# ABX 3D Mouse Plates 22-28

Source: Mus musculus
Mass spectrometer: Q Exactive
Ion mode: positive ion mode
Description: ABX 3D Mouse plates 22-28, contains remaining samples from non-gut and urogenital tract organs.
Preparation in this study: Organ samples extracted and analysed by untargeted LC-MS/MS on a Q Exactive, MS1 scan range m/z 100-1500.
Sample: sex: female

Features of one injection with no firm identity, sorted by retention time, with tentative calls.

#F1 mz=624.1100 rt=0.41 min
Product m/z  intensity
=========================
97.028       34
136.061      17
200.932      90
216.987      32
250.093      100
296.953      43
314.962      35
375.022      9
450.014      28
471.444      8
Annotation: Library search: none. Formula: undetermined. Low-mass fragments fit 136.061 C5H6N5+, 97.028 C5H5O2+. Commonly read as 136.061 (protonated adenine), though other structures fit.

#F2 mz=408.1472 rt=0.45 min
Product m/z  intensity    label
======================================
104.107      38           C5H14NO+
136.062      9
140.068      100          C5H11NNaO2+
221.779      5
349.045      10
Annotation: Ion formula probably C14H27NNaO11+.

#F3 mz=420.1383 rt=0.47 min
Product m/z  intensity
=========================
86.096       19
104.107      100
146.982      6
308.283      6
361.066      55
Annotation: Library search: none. Ranked ion formulas (unconfirmed): C15H28NNaO9P+, score 0.28. Precursor loses C3H9N to 361.066. Low-mass fragments fit 104.107 C5H14NO+, 86.096 C5H12N+. Commonly read as 104.107 (choline), 86.096 (leucine or isoleucine immonium), though other structures fit.
